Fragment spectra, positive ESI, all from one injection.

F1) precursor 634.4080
strong (>30%): 86.097 [C5H12N+] 184.073 [C5H15NO4P+]
medium (5-30%): 60.082 [C3H10N+] 125.000 [C2H6O4P+]
weak (<5%): 55.019 71.074 98.985 119.086 575.980 634.407 [C32H61NO9P+ (precursor)]
Annotation: A weak lead: PC 24:2;O, C32H60NO9P, [M+H]+. CE 27.5.

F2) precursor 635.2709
strong (>30%): 138.091 [C8H12NO+]
medium (5-30%): 94.066 [C6H8N+] 96.081 [C6H10N+] 108.081 [C7H10N+] 110.097 [C7H12N+] 120.081 [C8H10N+] 164.071 [C9H10NO2+] 191.082 [C10H11N2O2+] 261.086 617.259
Annotation: Ion C33H39N4O9+, likely [M+H]+ of C33H38N4O9; structure open. CE 27.5.

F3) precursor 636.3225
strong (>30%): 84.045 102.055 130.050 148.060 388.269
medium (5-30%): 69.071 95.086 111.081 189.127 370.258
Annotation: Small ions: 130.050 C5H8NO3+, 111.081 C7H11O+, 102.055 C4H8NO2+, 95.086 C7H11+, 84.045 C4H6NO+. Often a marker: 84.045 (glutamate or glutamine fragment); isomers are possible. CE 27.5.

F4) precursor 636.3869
strong (>30%): 86.097 [C5H12N+] 184.073 [C5H15NO4P+]
medium (5-30%): 56.965 60.082 [C3H10N+] 125.000 [C2H6O4P+] 595.244
weak (<5%): 71.074 98.976 378.943 505.459
Annotation: Tentative composition C31H59NO10P+. CE 27.5.

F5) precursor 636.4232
strong (>30%): 57.071 [C4H9+] 67.055 [C5H7+] 81.070 [C6H9+] 95.086 [C7H11+] 495.404 [C30H55O5+ loss of C2H8NO4P]
medium (5-30%): 69.070 [C5H9+] 71.086 [C5H11+] 83.086 [C6H11+] 226.181 [C13H24NO2+] 618.412 [C32H61NO8P+ loss of H2O]
Annotation: A weak lead: PE 27:1;O, C32H62NO9P, [M+H]+. CE 27.5.

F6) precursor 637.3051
strong (>30%): 57.071 [C4H9+] 83.050 [C5H7O+] 147.117 [C11H15+] 337.023 [C11H15O8P2+] 581.243 [C29H43O8P2+ loss of C4H8] 637.305 [C33H51O8P2+ (precursor)]
medium (5-30%): 91.055 [C7H7+] 105.070 [C8H9+] 393.088 [C15H23O8P2+] 525.178
Annotation: Tentative composition C33H51O8P2+. CE 27.5.
Candidates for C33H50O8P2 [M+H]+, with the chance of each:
CC(C)(C)c1ccc(OP2(=O)OCC3(CO2)COP(=O)(Oc2ccc(C(C)(C)C)cc2C(C)(C)C)OC3)c(C(C)(C)C)c1, p=0.49
something else, p=0.51

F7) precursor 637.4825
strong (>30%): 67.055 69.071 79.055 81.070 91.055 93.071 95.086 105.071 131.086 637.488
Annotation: Small ions: 131.086 C10H11+, 95.086 C7H11+, 81.070 C6H9+. CE 27.5.

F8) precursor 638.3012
strong (>30%): 69.034 [C4H5O+]
medium (5-30%): 87.045 [C4H7O2+] 155.070 [C8H11O3+]
weak (<5%): 53.003 105.055 173.081 191.092 241.108 259.118 [C12H19O6+] 345.154
Annotation: Likely CC(O)CC(=O)OC(C)CC(=O)OC(C)CC(=O)OC(C)CC(=O)OC(C)CC(=O)OC(C)CC(=O)OC(C)CC(=O)O (C28H44O15, [M+NH4]+). Likely class: Carboxylic acids and derivatives. CE 27.5.
Candidates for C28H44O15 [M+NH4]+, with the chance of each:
CC(O)CC(=O)OC(C)CC(=O)OC(C)CC(=O)OC(C)CC(=O)OC(C)CC(=O)OC(C)CC(=O)OC(C)CC(=O)O, p=0.78
something else, p=0.22

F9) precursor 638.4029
strong (>30%): 86.097 [C5H12N+] 184.073 [C5H15NO4P+]
medium (5-30%): 60.082 [C3H10N+] 125.000 [C2H6O4P+] 638.400 [C31H61NO10P+ (precursor)]
weak (<5%): 71.074 98.985 [H4O4P+] 299.774 421.046 531.671
Annotation: A weak lead: PC 23:1;O2, C31H60NO10P, [M+H]+. CE 27.5.

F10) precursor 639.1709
strong (>30%): 149.023 [C8H5O3+] 193.050 [C10H9O4+] 237.076 [C12H13O5+]
medium (5-30%): 65.040 [C5H5+] 121.029 [C7H5O2+] 139.039 [C7H7O3+] 385.092 [C20H17O8+] 429.120 [C22H21O9+] 577.134 [C30H25O12+ loss of C2H6O2] 621.160 [C32H29O13+ loss of H2O]
Annotation: Tentatively O=C(OCCO)c1ccc(C(=O)OCCOC(=O)c2ccc(C(=O)OCCOC(=O)c3ccc(C(=O)OCCO)cc3)cc2)cc1 or a related isomer (C32H30O14, [M+H]+). CE 27.5.
Candidates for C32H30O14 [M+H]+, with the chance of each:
O=C(OCCO)c1ccc(C(=O)OCCOC(=O)c2ccc(C(=O)OCCOC(=O)c3ccc(C(=O)OCCO)cc3)cc2)cc1, p=0.39
O=C(OCCO)c1cccc(C(=O)OCCOC(=O)c2ccc(C(=O)OCCOC(=O)c3cccc(C(=O)OCCO)c3)cc2)c1, p=0.04
something else, p=0.57

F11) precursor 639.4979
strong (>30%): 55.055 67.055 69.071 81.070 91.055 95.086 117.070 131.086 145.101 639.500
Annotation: Candidate ion formulas, none certain: C41H67O5+ 0.84. Assuming C41H67O5+: peaks explained: 145.101 C11H13+, 131.086 C10H11+, 117.070 C9H9+, 95.086 C7H11+, 91.055 C7H7+, 81.070 C6H9+, 69.071 C5H9+, 67.055 C5H7+, 55.055 C4H7+. CE 27.5.

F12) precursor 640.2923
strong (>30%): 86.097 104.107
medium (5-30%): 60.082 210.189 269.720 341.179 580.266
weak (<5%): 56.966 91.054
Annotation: Small ions: 104.107 C5H14NO+, 86.097 C5H12N+. Often a marker: 104.107 (choline), 86.097 (leucine or isoleucine immonium); isomers are possible. CE 27.5.

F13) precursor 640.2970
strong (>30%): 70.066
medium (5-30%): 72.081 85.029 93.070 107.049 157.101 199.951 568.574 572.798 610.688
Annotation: Small ions: 107.049 C7H7O+, 93.070 C7H9+, 85.029 C4H5O2+, 72.081 C4H10N+. CE 27.5.

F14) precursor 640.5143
strong (>30%): 57.071 [C4H9+] 67.055 [C5H7+] 69.070 [C5H9+] 71.086 [C5H11+] 81.070 [C6H9+] 91.055 [C7H7+] 93.070 [C7H9+] 95.086 [C7H11+] 313.273 507.405 [C31H55O5+ loss of C6H15NO2]
Annotation: Ion C37H70NO7+, likely [M+NH4]+ of C37H66O7; structure open. CE 27.5.

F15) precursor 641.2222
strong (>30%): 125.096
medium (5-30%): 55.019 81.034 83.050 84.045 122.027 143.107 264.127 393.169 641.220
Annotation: Small ions: 143.107 C8H15O2+, 125.096 C8H13O+, 84.045 C4H6NO+, 83.050 C5H7O+, 81.034 C5H5O+. CE 27.5.

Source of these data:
Study organism: Physcomitrium patens
MS platform: Q Exactive
Title: Reference metabolome of Physcomitrium patens, several tissues, redundant spectra removed
